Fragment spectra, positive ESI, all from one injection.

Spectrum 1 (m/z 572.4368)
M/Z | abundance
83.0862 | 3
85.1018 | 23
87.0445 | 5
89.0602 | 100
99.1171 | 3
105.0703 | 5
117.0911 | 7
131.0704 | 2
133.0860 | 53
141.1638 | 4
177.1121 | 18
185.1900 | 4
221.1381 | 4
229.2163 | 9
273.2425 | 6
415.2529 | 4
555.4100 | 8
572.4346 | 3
Tentatively CCCCCCCCCCOCCOCCOCCOCCOCCOCCOCCOCCOCCO or a related isomer (C28H58O10, [M+NH4]+). Likely class: Organooxygen compounds. RT = 398 s.
Chance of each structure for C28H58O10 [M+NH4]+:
CCCCCCCCCCOCCOCCOCCOCCOCCOCCOCCOCCOCCO: 0.52
CC(C)CCCCCCCOCCOCCOCCOCCOCCOCCOCCOCCOCCO: 0.04
none of these: 0.44
Peak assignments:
85.1018 C6H13+
87.0445 C4H7O2+
89.0602 C4H9O2+
105.0703 C8H9+
117.0911 C6H13O2+
133.0860 C6H13O3+
177.1121 C8H17O4+
185.1900 C12H25O+
229.2163 C14H29O2+
273.2425 C16H33O3+
555.4100 C28H59O10+ (NH3 lost)
572.4346 C28H62NO10+ (precursor)

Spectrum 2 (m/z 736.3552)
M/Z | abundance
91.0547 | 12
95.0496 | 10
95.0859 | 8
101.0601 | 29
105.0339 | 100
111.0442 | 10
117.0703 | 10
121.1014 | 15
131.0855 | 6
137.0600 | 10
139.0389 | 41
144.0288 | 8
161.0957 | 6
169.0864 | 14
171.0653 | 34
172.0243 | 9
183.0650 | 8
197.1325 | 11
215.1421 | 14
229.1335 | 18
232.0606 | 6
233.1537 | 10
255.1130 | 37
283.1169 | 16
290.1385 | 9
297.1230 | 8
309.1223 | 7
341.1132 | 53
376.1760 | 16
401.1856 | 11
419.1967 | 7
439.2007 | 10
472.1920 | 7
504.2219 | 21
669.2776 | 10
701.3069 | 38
Best ion formula, uncertain: C37H54NO14+. Another ion of the same compound would help confirm this. RT = 398 s.
Peak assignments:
91.0547 C7H7+
95.0496 C6H7O+
95.0859 C7H11+
101.0601 C5H9O2+
105.0339 C7H5O+
111.0442 C6H7O2+
117.0703 C9H9+
121.1014 C9H13+
131.0855 C10H11+
137.0600 C8H9O2+
139.0389 C7H7O3+
161.0957 C11H13O+
169.0864 C9H13O3+
171.0653 C8H11O4+
172.0243 C6H6NO5+
183.0650 C9H11O4+
197.1325 C15H17+
215.1421 C15H19O+
232.0606 C12H10NO4+
233.1537 C15H21O2+
283.1169 C14H19O6+
290.1385 C16H20NO4+
376.1760 C20H26NO6+
401.1856 C22H27NO6+•
504.2219 C26H34NO9+

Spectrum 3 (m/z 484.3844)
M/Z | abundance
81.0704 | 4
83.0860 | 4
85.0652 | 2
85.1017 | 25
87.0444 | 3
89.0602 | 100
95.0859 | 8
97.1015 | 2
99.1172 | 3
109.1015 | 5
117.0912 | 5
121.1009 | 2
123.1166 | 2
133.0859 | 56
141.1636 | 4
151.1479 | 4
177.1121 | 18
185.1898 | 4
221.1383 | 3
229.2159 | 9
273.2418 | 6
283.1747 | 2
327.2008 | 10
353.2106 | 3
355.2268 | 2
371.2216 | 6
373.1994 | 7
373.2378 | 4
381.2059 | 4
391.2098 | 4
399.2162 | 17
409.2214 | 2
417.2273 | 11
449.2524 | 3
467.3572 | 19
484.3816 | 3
Tentatively CCCCCCCCCCOCCOCCOCCOCCOCCOCCOCCO or a related isomer (C24H50O8, [M+NH4]+). Likely class: Organooxygen compounds. RT = 398 s.
Chance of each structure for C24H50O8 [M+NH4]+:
CCCCCCCCCCOCCOCCOCCOCCOCCOCCOCCO: 0.63
none of these: 0.37
Peak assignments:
83.0860 C6H11+
85.1017 C6H13+
89.0602 C4H9O2+
95.0859 C7H11+
109.1015 C8H13+
117.0912 C6H13O2+
133.0859 C6H13O3+
141.1636 C10H21+
177.1121 C8H17O4+
229.2159 C14H29O2+
327.2008 C14H31O8+
467.3572 C24H51O8+ (NH3 lost)
484.3816 C24H54NO8+ (precursor)

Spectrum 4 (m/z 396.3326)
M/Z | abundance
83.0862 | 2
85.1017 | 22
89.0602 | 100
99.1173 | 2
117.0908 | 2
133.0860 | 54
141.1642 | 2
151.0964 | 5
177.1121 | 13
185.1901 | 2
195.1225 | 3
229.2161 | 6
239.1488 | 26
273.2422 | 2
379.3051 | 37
Tentatively 2-[2-[2-[2-(2-decoxyethoxy)ethoxy]ethoxy]ethoxy]ethanol, CCCCCCCCCCOCCOCCOCCOCCOCCO or a related isomer (C20H42O6, [M+NH4]+). Likely class: Organooxygen compounds. RT = 400 s.
Chance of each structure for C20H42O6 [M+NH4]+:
2-[2-[2-[2-(2-decoxyethoxy)ethoxy]ethoxy]ethoxy]ethanol, CCCCCCCCCCOCCOCCOCCOCCOCCO: 0.51
CCCCC(C)CCCCOCCOCCOCCOCCOCCO: 0.06
CCCCCCC(C)CCOCCOCCOCCOCCOCCO: 0.05
CC(C)CCCCCCCOCCOCCOCCOCCOCCO: 0.04
CCCCCC(C)CCCOCCOCCOCCOCCOCCO: 0.04
none of these: 0.30
Peak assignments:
85.1017 C6H13+
89.0602 C4H9O2+
133.0860 C6H13O3+
151.0964 C6H15O4+
177.1121 C8H17O4+
239.1488 C10H23O6+
379.3051 C20H43O6+ (NH3 lost)

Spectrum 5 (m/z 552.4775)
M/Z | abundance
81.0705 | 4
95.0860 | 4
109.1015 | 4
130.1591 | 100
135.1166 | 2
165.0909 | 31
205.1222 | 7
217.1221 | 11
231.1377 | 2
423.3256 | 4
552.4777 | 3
Best ion formula, uncertain: C37H62NO2+. RT = 401 s.
Peak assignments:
81.0705 C6H9+
130.1591 C8H20N+
165.0909 C10H13O2+
205.1222 C13H17O2+
217.1221 C14H17O2+
423.3256 C29H43O2+
552.4777 C37H62NO2+ (precursor)

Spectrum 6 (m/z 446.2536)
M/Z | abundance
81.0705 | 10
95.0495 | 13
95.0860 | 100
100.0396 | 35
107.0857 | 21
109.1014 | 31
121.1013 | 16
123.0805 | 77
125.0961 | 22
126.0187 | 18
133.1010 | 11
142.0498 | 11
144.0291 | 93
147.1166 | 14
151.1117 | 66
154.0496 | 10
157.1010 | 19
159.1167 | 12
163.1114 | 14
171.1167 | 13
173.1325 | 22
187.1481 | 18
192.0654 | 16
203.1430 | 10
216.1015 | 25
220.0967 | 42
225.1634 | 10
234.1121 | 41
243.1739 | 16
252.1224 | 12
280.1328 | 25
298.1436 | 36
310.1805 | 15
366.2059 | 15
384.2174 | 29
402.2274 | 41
Best ion formula, uncertain: C25H36NO6+. RT = 401 s.
Peak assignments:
81.0705 C6H9+
95.0495 C6H7O+
95.0860 C7H11+
107.0857 C8H11+
109.1014 C8H13+
121.1013 C9H13+
123.0805 C8H11O+
125.0961 C8H13O+
133.1010 C10H13+
147.1166 C11H15+
151.1117 C10H15O+
154.0496 C7H8NO3+
157.1010 C12H13+
159.1167 C12H15+
163.1114 C11H15O+
171.1167 C13H15+
173.1325 C13H17+
187.1481 C14H19+
192.0654 C10H10NO3+
203.1430 C14H19O+
216.1015 C13H14NO2+
220.0967 C12H14NO3+
225.1634 C17H21+
234.1121 C13H16NO3+
243.1739 C17H23O+
252.1224 C13H18NO4+
298.1436 C18H20NO3+
310.1805 C20H24NO2+
366.2059 C23H28NO3+ (C2H8O3 lost)
384.2174 C23H30NO4+ (C2H6O2 lost)
402.2274 C23H32NO5+ (C2H4O lost)

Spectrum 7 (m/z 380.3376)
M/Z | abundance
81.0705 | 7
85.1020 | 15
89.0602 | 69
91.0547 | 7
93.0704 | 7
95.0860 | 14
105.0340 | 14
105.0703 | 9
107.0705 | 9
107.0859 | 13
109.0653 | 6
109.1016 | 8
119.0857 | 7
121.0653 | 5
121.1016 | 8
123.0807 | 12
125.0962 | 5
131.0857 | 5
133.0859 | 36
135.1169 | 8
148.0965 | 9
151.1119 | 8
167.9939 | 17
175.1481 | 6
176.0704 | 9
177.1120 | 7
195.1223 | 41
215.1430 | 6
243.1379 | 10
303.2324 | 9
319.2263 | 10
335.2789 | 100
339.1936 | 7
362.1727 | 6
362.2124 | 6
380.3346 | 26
Tentatively 3,6,9,12-Tetraoxatetracosan-1-ol, CCCCCCCCCCCCOCCOCCOCCOCCO or a related isomer (C20H42O5, [M+NH4]+). A better scan would help confirm this. RT = 402 s.
Chance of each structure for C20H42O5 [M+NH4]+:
3,6,9,12-Tetraoxatetracosan-1-ol, CCCCCCCCCCCCOCCOCCOCCOCCO: 0.53
2-[2-[2-(2-dodecan-2-yloxyethoxy)ethoxy]ethoxy]ethanol, CCCCCCCCCCC(C)OCCOCCOCCOCCO: 0.07
2-[2-[2-(2-dodecan-3-yloxyethoxy)ethoxy]ethoxy]ethanol, CCCCCCCCCC(CC)OCCOCCOCCOCCO: 0.04
none of these: 0.36
Peak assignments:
81.0705 C6H9+
85.1020 C6H13+
91.0547 C7H7+
93.0704 C7H9+
95.0860 C7H11+
105.0703 C8H9+
107.0705 C4H11O3+
107.0859 C8H11+
109.0653 C7H9O+
109.1016 C8H13+
119.0857 C9H11+
121.0653 C8H9O+
121.1016 C9H13+
123.0807 C8H11O+
125.0962 C8H13O+
131.0857 C10H11+
135.1169 C10H15+
151.1119 C10H15O+
175.1481 C13H19+
195.1223 C8H19O5+
335.2789 C18H39O5+ (C2H7N lost)
380.3346 C20H46NO5+ (precursor)

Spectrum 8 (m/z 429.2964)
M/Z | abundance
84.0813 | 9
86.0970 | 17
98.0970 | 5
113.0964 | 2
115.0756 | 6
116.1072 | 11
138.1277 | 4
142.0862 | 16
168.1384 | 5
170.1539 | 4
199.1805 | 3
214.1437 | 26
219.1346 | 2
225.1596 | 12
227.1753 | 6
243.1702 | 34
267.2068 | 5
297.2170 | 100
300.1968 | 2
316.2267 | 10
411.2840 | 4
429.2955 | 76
Ion C22H41N2O6+, likely [M+H]+ of C22H40N2O6; structure open. RT = 403 s.
Peak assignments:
84.0813 C5H10N+
86.0970 C5H12N+
98.0970 C6H12N+
115.0756 C6H11O2+
116.1072 C6H14NO+
138.1277 C9H16N+
142.0862 C7H12NO2+
168.1384 C10H18NO+
214.1437 C11H20NO3+
225.1596 C12H21N2O2+
227.1753 C12H23N2O2+
243.1702 C12H23N2O3+
267.2068 C15H27N2O2+
297.2170 C16H29N2O3+
316.2267 C20H30NO2+
429.2955 C22H41N2O6+ (precursor)

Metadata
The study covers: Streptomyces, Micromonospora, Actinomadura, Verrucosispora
Acquired on: Q Exactive
Study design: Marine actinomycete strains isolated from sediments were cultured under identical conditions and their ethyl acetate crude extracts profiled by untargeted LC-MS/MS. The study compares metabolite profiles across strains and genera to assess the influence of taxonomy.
Sample: extract: ethyl acetate; method: Q Exactive, C18, positive mode; strain: PTE-025; time: 7 days; material: bacterial culture crude extract; medium: medium A1
Dataset: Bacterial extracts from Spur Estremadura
